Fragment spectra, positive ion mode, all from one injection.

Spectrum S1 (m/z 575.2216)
199.031: I = 4 / 205.010: I = 5 (C8H6NaO5+) / 233.076: I = 11 / 241.004: I = 4 / 246.995: I = 4 / 253.117: I = 6 (C15H18NaO2+) / 261.108: I = 48 (C13H18NaO4+) / 271.050: I = 4 / 279.060: I = 5 / 285.158: I = 5 / 289.081: I = 4 (C17H14NaO3+) / 294.066: I = 5 / 299.145: I = 4 / 301.168: I = 4 / 325.988: I = 6 / 336.985: I = 5 / 337.044: I = 6 / 337.109: I = 78 / 338.110: I = 16 / 365.070: I = 12 (C20H13O7+) / 365.135: I = 100 / 366.043: I = 4 / 366.134: I = 19 / 416.097: I = 5 / 419.142: I = 5 / 443.144: I = 4 (C25H24NaO6+ (loss of C6H12O3)) / 483.064: I = 6 / 573.214: I = 7
Assignment: C31H36NaO9+; most likely C31H36O9 as [M+Na]+. No structure assigned. (p = 0.76). Retention 2.1 min.

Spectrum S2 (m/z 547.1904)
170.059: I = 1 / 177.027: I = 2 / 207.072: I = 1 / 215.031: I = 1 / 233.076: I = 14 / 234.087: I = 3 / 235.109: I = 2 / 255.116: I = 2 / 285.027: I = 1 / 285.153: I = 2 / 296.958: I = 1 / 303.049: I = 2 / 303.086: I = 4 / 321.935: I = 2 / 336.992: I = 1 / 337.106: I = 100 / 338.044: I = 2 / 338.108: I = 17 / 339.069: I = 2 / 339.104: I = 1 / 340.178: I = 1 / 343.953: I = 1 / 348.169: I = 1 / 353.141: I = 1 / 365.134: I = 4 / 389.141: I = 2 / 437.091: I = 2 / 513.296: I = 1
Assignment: Formula candidates: C26H31N2O11+, score 0.09. Retention 2.1 min.

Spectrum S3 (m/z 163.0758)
105.005: I = 7 / 105.033: I = 68 (C7H5O+ (loss of C3H6O)) / 110.992: I = 3 / 116.985: I = 7 / 147.083: I = 9 / 163.075: I = 100 (C10H11O2+ precursor)
Assignment: Best ion formula, uncertain: C10H11O2+. (p = 0.65). Retention 2.1 min.
Structure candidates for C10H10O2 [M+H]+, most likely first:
  25% Allyl benzoate, C=CCOC(=O)c1ccccc1
  6% Benzoylacetone, CC(=O)CC(=O)c1ccccc1
  4% [6-(2-methoxyethenyl)cyclohexa-2,4-dien-1-ylidene]methanone, COC=CC1C=CC=CC1=C=O
  65% not listed

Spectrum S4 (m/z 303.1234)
94.039: I = 3 / 137.004: I = 2 / 137.025: I = 8 (C7H5O3+ (loss of C10H14O2)) / 137.061: I = 100 (C8H9O2+ (loss of C9H10O3)) / 138.022: I = 2 / 138.065: I = 10 / 145.089: I = 3 / 153.065: I = 3 / 165.085: I = 3 / 172.075: I = 2 / 179.076: I = 3 / 181.071: I = 2 / 211.126: I = 2 / 211.200: I = 2 / 213.056: I = 3 / 213.094: I = 2 / 220.080: I = 3 / 232.090: I = 3 / 232.998: I = 2 / 234.068: I = 2 / 241.081: I = 2 / 266.146: I = 3 / 267.163: I = 2 / 273.113: I = 6 (C16H17O4+ (loss of CH2O)) / 274.092: I = 2 / 285.109: I = 2 / 285.134: I = 2 / 287.157: I = 2
Assignment: C17H19O5+; most likely C17H18O5 as [M+H]+. No structure assigned. A better scan would help confirm this. (p = 0.78). Retention 2.1 min.

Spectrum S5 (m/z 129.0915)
83.073: I = 24 / 93.073: I = 10 / 111.061: I = 12 / 111.082: I = 52 (C7H11O+ (loss of H2O)) / 129.091: I = 100 (C7H13O2+ precursor)
Assignment: C7H13O2+; most likely C7H12O2 as [M+H]+. No structure assigned. (p = 0.83). Retention 2.1 min.
Structure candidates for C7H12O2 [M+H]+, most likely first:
  26% 5-propyloxolan-2-one, CCCC1CCC(=O)O1
  7% 2-hydroxy-2,3-dimethylcyclopentan-1-one, CC1CCC(=O)C1(C)O
  4% 1,4-dimethyl-2,3-dioxabicyclo[2.2.1]heptane, CC12CCC(C)(C1)OO2
  63% not listed

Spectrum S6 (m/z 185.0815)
109.064: I = 4 (C7H9O+ (loss of C2H4O3)) / 125.060: I = 9 (C7H9O2+ (loss of C2H4O2)) / 139.037: I = 3 / 139.880: I = 2 / 139.903: I = 1 / 149.062: I = 4 / 153.056: I = 32 (C8H9O3+ (loss of CH4O)) / 154.063: I = 7 / 163.005: I = 4 / 165.071: I = 3 / 166.100: I = 3 / 167.110: I = 5 / 168.054: I = 2 / 170.013: I = 4 / 170.035: I = 4 / 170.067: I = 3 / 185.081: I = 100 (C9H13O4+ precursor)
Assignment: C9H13O4+; most likely C9H12O4 as [M+H]+. No structure assigned. (p = 0.83). Retention 2.2 min.
Structure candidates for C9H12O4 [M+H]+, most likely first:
  37% 3,4,5-Trimethoxyphenol, COc1cc(O)cc(OC)c1OC
  3% 2,4,5-trimethoxyphenol, COc1cc(OC)c(OC)cc1O
  60% not listed

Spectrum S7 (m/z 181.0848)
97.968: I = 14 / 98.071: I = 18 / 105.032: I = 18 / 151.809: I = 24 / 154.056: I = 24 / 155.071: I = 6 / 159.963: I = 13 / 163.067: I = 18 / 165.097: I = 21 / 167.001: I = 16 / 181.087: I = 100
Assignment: Composition C10H13O3+; not identified further. A better scan would help confirm this. Retention 2.2 min.

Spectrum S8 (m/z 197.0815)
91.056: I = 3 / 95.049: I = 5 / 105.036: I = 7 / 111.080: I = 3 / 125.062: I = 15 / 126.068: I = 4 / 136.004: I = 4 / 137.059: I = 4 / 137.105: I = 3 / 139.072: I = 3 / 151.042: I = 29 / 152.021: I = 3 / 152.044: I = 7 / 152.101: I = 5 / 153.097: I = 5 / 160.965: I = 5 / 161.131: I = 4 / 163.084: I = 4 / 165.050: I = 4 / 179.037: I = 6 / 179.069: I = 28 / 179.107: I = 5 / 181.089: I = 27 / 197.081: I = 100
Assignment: Composition C10H13O4+; not identified further. A better scan would help confirm this. Retention 2.2 min.

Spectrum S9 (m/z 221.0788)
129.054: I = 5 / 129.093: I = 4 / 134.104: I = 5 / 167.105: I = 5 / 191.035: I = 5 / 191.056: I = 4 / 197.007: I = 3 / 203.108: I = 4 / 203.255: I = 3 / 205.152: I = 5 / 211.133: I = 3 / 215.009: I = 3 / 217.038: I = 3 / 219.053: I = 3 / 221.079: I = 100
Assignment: Best ion formula, uncertain: C10H14NaO4+. Another ion of the same compound would help confirm this. Retention 2.2 min.

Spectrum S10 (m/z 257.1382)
83.052: I = 13 / 105.068: I = 14 (C8H9+ (loss of C5H12O5)) / 133.066: I = 47 (C9H9O+ (loss of C4H12O4)) / 137.039: I = 26 / 137.060: I = 100 (C8H9O2+ (loss of C5H12O3)) / 163.149: I = 11 / 165.071: I = 30 / 165.092: I = 52 (C10H13O2+ (loss of C3H8O3)) / 166.101: I = 16 / 175.033: I = 10 / 175.060: I = 11 (C7H11O5+ (loss of C6H10)) / 177.089: I = 16 / 181.059: I = 18 / 181.081: I = 18 / 183.059: I = 15 / 183.102: I = 63 (C10H15O3+ (loss of C3H6O2)) / 185.023: I = 9 / 191.063: I = 16 / 193.077: I = 14 / 197.089: I = 12 / 203.127: I = 24 (C10H19O4+ (loss of C3H2O)) / 203.179: I = 18 / 223.102: I = 11 / 223.124: I = 31 / 225.035: I = 14 / 239.131: I = 34 / 239.166: I = 12 / 240.136: I = 16
Assignment: Best ion formula, uncertain: C13H21O5+. (p = 0.57). Retention 2.3 min.

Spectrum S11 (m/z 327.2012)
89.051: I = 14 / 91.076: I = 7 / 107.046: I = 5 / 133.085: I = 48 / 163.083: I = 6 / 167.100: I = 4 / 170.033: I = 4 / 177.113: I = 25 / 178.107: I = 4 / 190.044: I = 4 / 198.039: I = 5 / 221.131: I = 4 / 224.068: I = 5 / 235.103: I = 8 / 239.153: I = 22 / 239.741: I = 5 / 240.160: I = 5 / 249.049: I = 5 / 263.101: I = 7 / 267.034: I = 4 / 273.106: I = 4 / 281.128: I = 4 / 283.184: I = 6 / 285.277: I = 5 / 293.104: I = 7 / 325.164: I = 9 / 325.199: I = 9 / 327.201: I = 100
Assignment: Tentatively heptaethylene glycol, OCCOCCOCCOCCOCCOCCOCCO (C14H30O8, [M+H]+). Retention 2.3 min.

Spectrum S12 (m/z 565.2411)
151.034: I = 2 / 193.031: I = 2 / 200.991: I = 3 / 219.100: I = 2 / 231.012: I = 2 / 247.093: I = 2 / 251.032: I = 4 / 251.046: I = 5 / 251.124: I = 100 (C12H20NaO4+) / 252.124: I = 18 / 255.076: I = 3 / 266.151: I = 1 / 279.125: I = 2 / 297.098: I = 2 / 303.052: I = 2 / 303.087: I = 3 / 309.130: I = 2 / 331.103: I = 2 / 337.050: I = 3 / 337.102: I = 16 (C18H18NaO5+) / 338.105: I = 4 / 339.145: I = 2 / 351.199: I = 2 / 365.144: I = 2 / 366.151: I = 1 / 415.161: I = 1 / 533.133: I = 2 / 563.147: I = 2
Assignment: Best ion formula, uncertain: C30H38NaO9+. (p = 0.57). Retention 2.3 min.

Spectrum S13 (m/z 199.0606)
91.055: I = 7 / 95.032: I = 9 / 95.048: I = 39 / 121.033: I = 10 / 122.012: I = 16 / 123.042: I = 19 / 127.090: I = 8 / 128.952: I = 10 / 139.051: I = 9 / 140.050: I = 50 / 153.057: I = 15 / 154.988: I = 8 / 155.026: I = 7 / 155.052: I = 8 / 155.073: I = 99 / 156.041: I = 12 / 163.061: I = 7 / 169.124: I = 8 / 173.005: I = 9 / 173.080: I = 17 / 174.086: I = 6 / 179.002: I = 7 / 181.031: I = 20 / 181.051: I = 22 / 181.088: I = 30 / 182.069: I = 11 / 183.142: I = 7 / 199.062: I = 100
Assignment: C9H11O5+; most likely C9H10O5 as [M+H]+. No structure assigned. Retention 2.3 min.

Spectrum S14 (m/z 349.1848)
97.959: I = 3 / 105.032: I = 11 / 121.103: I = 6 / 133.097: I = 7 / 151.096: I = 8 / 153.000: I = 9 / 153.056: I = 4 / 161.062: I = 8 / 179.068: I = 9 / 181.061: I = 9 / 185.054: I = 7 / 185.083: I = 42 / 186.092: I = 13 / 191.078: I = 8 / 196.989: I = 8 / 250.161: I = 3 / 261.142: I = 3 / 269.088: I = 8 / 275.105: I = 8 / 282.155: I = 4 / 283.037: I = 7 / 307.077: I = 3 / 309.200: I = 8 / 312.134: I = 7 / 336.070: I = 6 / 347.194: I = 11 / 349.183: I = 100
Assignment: Best ion formula, uncertain: C14H30NaO8+. Another ion of the same compound would help confirm this. Retention 2.3 min.

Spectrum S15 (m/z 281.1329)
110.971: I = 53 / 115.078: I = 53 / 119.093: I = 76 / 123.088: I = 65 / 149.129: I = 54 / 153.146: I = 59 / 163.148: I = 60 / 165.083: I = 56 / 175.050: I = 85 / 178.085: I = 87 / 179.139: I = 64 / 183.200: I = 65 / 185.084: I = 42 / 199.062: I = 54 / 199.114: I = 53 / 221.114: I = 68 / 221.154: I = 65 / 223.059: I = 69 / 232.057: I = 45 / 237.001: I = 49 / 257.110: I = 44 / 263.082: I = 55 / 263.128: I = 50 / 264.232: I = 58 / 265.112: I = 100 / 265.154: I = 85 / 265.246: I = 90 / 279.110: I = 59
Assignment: Best ion formula, uncertain: C13H22NaO5+. Another ion of the same compound would help confirm this. Retention 2.3 min.

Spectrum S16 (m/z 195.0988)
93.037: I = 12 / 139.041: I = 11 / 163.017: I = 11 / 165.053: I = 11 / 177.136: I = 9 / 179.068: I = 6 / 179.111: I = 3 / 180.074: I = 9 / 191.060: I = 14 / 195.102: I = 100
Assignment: Best ion formula, uncertain: C11H15O3+. A better scan would help confirm this. Retention 2.4 min.

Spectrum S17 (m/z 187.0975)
95.054: I = 3 / 95.084: I = 16 (C7H11+ (loss of C2H4O4)) / 105.069: I = 3 (C8H9+ (loss of CH6O4)) / 105.951: I = 1 / 107.073: I = 1 / 110.034: I = 4 / 123.047: I = 6 / 123.081: I = 33 (C8H11O+ (loss of CH2O2 + H2O)) / 127.069: I = 3 / 131.863: I = 2 / 141.092: I = 19 (C8H13O2+ (loss of CH2O2)) / 151.071: I = 8 / 152.074: I = 2 / 159.025: I = 4 / 159.066: I = 4 (C7H11O4+ (loss of C2H4)) / 169.085: I = 32 (C9H13O3+ (loss of H2O)) / 170.094: I = 12 / 170.127: I = 3 / 170.155: I = 3 / 171.067: I = 8 (C8H11O4+ (loss of CH4)) / 171.121: I = 4 / 187.097: I = 100 (C9H15O4+ precursor)
Assignment: C9H15O4+; most likely C9H14O4 as [M+H]+. No structure assigned. (p = 0.88). Retention 2.4 min.

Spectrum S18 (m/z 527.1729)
209.075: I = 3 / 220.083: I = 3 / 221.082: I = 2 (C12H13O4+) / 233.072: I = 2 / 239.100: I = 3 / 268.081: I = 2 / 269.131: I = 3 / 281.123: I = 3 (C11H21O8+) / 283.133: I = 4 / 284.192: I = 2 / 323.148: I = 3 / 329.082: I = 6 (C12H18NaO9+ (loss of C10H14O4)) / 337.105: I = 12 (C20H17O5+ (loss of C2H15NaO8)) / 338.049: I = 4 / 338.111: I = 13 / 339.103: I = 6 (C14H20NaO8+ (loss of C8H12O5)) / 339.123: I = 6 / 339.185: I = 3 / 340.136: I = 2 / 341.111: I = 2 (C12H21O11+ (loss of C10H11NaO2)) / 361.128: I = 2 / 365.112: I = 3 (C14H21O11+ (loss of C8H11NaO2)) / 383.126: I = 2 / 419.109: I = 3 / 465.171: I = 6 (C21H30NaO10+ (loss of CH2O3)) / 467.159: I = 4 (C22H27O11+ (loss of H5NaO2)) / 468.145: I = 3 / 527.175: I = 100 (C22H32NaO13+ precursor)
Assignment: Best ion formula, uncertain: C22H32NaO13+. Another ion of the same compound would help confirm this. (p = 0.59). Retention 2.4 min.

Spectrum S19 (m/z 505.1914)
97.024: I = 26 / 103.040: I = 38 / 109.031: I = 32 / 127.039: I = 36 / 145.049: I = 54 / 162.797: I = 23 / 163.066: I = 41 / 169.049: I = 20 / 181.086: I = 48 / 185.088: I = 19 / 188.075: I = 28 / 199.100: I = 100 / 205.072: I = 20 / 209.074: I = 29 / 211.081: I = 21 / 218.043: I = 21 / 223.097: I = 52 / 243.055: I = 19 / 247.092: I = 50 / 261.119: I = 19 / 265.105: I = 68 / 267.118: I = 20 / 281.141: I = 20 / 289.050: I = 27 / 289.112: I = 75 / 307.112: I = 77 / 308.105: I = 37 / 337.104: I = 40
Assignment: Best ion formula, uncertain: C22H33O13+. A better scan would help confirm this. Some main peaks are unassigned, so the spectrum may be mixed. Retention 2.4 min.

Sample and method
Species: Homo sapiens
Mass spectrometer: maXis
Treatment: decomposition of donor body outdoors
Clinical group: deceased
Extract: 80% methanol
Method: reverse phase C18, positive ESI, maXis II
Material: skin swab
Data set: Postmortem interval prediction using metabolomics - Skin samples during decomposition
